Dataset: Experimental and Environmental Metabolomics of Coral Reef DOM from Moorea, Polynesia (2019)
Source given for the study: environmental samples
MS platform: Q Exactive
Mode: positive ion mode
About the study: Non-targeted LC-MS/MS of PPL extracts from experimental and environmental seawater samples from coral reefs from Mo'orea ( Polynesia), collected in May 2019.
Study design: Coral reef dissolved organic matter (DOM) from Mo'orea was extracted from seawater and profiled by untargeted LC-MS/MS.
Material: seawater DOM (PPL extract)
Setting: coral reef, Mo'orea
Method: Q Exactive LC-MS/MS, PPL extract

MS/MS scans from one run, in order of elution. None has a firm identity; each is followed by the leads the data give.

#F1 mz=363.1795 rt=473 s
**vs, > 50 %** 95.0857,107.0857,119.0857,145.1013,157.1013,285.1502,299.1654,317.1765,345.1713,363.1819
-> Ion C20H27O6+, likely [M+H]+ of C20H26O6; structure open. Confidence 0.93.
Peak assignments: m/z 95.0857 C7H11+ | m/z 107.0857 C8H11+ | m/z 119.0857 C9H11+ | m/z 157.1013 C12H13+ | m/z 299.1654 C19H23O3+ (CH2O2 + H2O lost) | m/z 363.1819 C20H27O6+ (precursor)

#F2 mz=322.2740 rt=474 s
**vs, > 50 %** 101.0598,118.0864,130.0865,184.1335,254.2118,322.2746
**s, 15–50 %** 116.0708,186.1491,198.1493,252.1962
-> Ion C20H36NO2+, likely [M+H]+ of C20H35NO2; structure open. Confidence 0.89.
Peak assignments: m/z 101.0598 C5H9O2+ | m/z 116.0708 C5H10NO2+ | m/z 118.0864 C5H12NO2+ | m/z 130.0865 C6H12NO2+ (C14H24 lost) | m/z 184.1335 C10H18NO2+ (C10H18 lost) | m/z 186.1491 C10H20NO2+ (C10H16 lost) | m/z 198.1493 C11H20NO2+ (C9H16 lost) | m/z 252.1962 C15H26NO2+ (C5H10 lost) | m/z 254.2118 C15H28NO2+ (C5H8 lost) | m/z 322.2746 C20H36NO2+ (precursor)

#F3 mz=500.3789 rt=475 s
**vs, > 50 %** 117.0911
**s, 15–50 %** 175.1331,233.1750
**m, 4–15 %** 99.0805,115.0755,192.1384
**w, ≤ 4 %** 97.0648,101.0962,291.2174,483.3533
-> [M+NH4]+ of C24H50O9, probably PPG (8), CC(O)COC(C)COC(C)COC(C)COC(C)COC(C)COC(C)COC(C)CO. Class: Organooxygen compounds. Confidence 0.76.
Peak assignments: m/z 99.0805 C6H11O+ | m/z 115.0755 C6H11O2+ | m/z 117.0911 C6H13O2+ | m/z 175.1331 C9H19O3+ | m/z 192.1384 C12H18NO+ | m/z 233.1750 C12H25O4+
Chance of each structure for C24H50O9 [M+NH4]+: PPG (8), CC(O)COC(C)COC(C)COC(C)COC(C)COC(C)COC(C)COC(C)CO: 0.76 | OCCCOCCCOCCCOCCCOCCCOCCCOCCCOCCCO: 0.05 | CC(O)COC(C)COC(C)COC(C)COCC(C)OCC(C)OCC(C)OCC(C)O: 0.04 | something else: 0.15

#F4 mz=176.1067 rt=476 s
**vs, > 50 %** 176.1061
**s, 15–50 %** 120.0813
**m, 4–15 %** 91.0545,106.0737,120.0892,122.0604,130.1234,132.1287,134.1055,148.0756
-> Tentative composition C11H14NO+. This scan alone may not settle the call. Confidence 0.88.
Peak assignments: m/z 91.0545 C7H7+ (C4H7NO lost) | m/z 120.0813 C8H10N+ (C3H4O lost) | m/z 122.0604 C7H8NO+ (C4H6 lost) | m/z 148.0756 C9H10NO+ (C2H4 lost) | m/z 176.1061 C11H14NO+ (precursor)

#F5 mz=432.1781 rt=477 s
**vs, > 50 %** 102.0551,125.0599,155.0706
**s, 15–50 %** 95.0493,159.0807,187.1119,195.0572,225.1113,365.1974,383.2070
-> By mass alone: 155.0706 C8H11O3+, 125.0599 C7H9O2+, 102.0551 C4H8NO2+, 95.0493 C6H7O+. Formula candidates: C20H31ClNO7+ 0.09. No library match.

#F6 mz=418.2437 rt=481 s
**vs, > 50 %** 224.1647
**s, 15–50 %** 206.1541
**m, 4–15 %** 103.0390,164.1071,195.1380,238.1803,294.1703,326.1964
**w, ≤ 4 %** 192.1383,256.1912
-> Tentative composition C20H36NO8+. Confidence 0.74.
Peak assignments: m/z 103.0390 C4H7O3+ | m/z 164.1071 C10H14NO+ | m/z 195.1380 C12H19O2+ | m/z 206.1541 C13H20NO+ | m/z 224.1647 C13H22NO2+ (C7H14O6 lost) | m/z 238.1803 C14H24NO2+ (C6H12O6 lost) | m/z 326.1964 C17H28NO5+ (C3H8O3 lost)

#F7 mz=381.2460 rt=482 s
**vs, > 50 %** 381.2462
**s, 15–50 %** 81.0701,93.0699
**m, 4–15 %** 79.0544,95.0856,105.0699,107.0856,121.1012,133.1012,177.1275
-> Formula candidates: C22H37O3S+ 0.58. Under C22H37O3S+: peaks explained: 177.1275 C12H17O+, 107.0856 C8H11+, 105.0699 C8H9+, 95.0856 C7H11+, 93.0699 C7H9+, 81.0701 C6H9+, 79.0544 C6H7+. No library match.

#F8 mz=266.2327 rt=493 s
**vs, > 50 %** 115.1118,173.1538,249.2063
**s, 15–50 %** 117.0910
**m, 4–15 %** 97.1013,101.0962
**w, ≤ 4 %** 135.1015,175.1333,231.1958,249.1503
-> [M+NH4]+ of C13H28O4, probably Tri(propylene glycol) butyl ether, CCCCOCC(C)OCC(C)OCC(C)O. Class: Organooxygen compounds. Confidence 0.71.
Peak assignments: m/z 97.1013 C7H13+ (C6H19NO4 lost) | m/z 101.0962 C6H13O+ (C7H19NO3 lost) | m/z 115.1118 C7H15O+ (*C(C)COCCCC) | m/z 117.0910 C6H13O2+ (*CC(C)OCC(C)O) | m/z 173.1538 C10H21O2+ (*C(C)COC(C)COCCCC) | m/z 249.2063 C13H29O4+ (NH3 lost)
Chance of each structure for C13H28O4 [M+NH4]+: Tri(propylene glycol) butyl ether, CCCCOCC(C)OCC(C)OCC(C)O: 0.71 | 3-[3-(3-butoxypropoxy)propoxy]propan-1-ol, CCCCOCCCOCCCOCCCO: 0.08 | something else: 0.21

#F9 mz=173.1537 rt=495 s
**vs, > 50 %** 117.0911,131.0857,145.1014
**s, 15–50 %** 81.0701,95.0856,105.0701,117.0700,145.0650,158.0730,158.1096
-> Ion C10H21O2+, likely [M+H]+ of C10H20O2; structure open.

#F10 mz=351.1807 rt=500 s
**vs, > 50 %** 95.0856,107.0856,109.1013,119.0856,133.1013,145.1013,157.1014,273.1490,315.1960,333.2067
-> Ion C19H27O6+, likely [M+H]+ of C19H26O6; structure open. Confidence 0.86.
Peak assignments: m/z 95.0856 C7H11+ | m/z 107.0856 C8H11+ | m/z 109.1013 C8H13+ | m/z 119.0856 C9H11+ | m/z 157.1014 C12H13+ (C7H14O6 lost) | m/z 273.1490 C17H21O3+ (C2H6O3 lost)

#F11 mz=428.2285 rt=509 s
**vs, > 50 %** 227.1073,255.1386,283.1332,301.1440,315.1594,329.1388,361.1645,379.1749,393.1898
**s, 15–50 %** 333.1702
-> Ion C21H34NO8+, likely [M+NH4]+ of C21H30O8; structure open. Confidence 0.94.
Peak assignments: m/z 227.1073 C15H15O2+ | m/z 283.1332 C18H19O3+ (C3H15NO5 lost) | m/z 301.1440 C18H21O4+ (C3H13NO4 lost) | m/z 315.1594 C19H23O4+ (C2H11NO4 lost) | m/z 329.1388 C19H21O5+ (C2H13NO3 lost) | m/z 333.1702 C19H25O5+ (C2H9NO3 lost) | m/z 361.1645 C20H25O6+ (CH9NO2 lost) | m/z 379.1749 C20H27O7+ (CH7NO lost)

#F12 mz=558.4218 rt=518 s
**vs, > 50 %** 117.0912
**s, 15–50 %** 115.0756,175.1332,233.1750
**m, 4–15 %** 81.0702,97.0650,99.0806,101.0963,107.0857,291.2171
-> Tentatively PPG (9), CC(O)COC(C)COC(C)COC(C)COC(C)COC(C)COC(C)COC(C)COC(C)CO (C27H56O10, [M+NH4]+). Class: Organooxygen compounds. Confidence 0.65.
Peak assignments: m/z 81.0702 C6H9+ | m/z 97.0650 C6H9O+ | m/z 99.0806 C6H11O+ | m/z 101.0963 C6H13O+ | m/z 107.0857 C8H11+ | m/z 115.0756 C6H11O2+ | m/z 117.0912 C6H13O2+ | m/z 175.1332 C9H19O3+ | m/z 233.1750 C12H25O4+ | m/z 291.2171 C15H31O5+
Chance of each structure for C27H56O10 [M+NH4]+: PPG (9), CC(O)COC(C)COC(C)COC(C)COC(C)COC(C)COC(C)COC(C)COC(C)CO: 0.65 | something else: 0.35

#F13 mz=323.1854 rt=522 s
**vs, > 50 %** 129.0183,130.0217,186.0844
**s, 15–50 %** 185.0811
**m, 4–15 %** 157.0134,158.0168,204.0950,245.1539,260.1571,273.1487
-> Ion C18H27O5+, likely [M+H]+ of C18H26O5; structure open. Confidence 0.84.
Peak assignments: m/z 129.0183 C5H5O4+ (C13H22O lost) | m/z 157.0134 C6H5O5+ (C12H22 lost) | m/z 185.0811 C9H13O4+ (C9H14O lost) | m/z 245.1539 C16H21O2+ (C2H6O3 lost) | m/z 273.1487 C17H21O3+ (CH6O2 lost)

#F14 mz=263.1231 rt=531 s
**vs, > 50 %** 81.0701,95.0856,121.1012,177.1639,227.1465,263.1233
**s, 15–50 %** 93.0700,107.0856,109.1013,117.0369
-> Tentative composition C13H24ClOS+. Confidence 0.53.
Peak assignments: m/z 81.0701 C6H9+ (C7H15ClOS lost) | m/z 93.0700 C7H9+ (C6H15ClOS lost) | m/z 95.0856 C7H11+ (C6H13ClOS lost) | m/z 107.0856 C8H11+ (C5H13ClOS lost) | m/z 109.1013 C8H13+ (C5H11ClOS lost) | m/z 117.0369 C5H9OS+ (C8H15Cl lost) | m/z 177.1639 C13H21+ (H3ClOS lost) | m/z 227.1465 C13H23OS+ (HCl lost) | m/z 263.1233 C13H24ClOS+ (precursor)

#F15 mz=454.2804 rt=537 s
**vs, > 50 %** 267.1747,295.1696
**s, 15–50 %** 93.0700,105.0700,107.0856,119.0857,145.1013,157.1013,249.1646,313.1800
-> Ion C24H40NO7+, likely [M+NH4]+ of C24H36O7; structure open. Confidence 0.96.
Peak assignments: m/z 93.0700 C7H9+ | m/z 105.0700 C8H9+ | m/z 107.0856 C8H11+ | m/z 119.0857 C9H11+ | m/z 157.1013 C12H13+ | m/z 249.1646 C19H21+
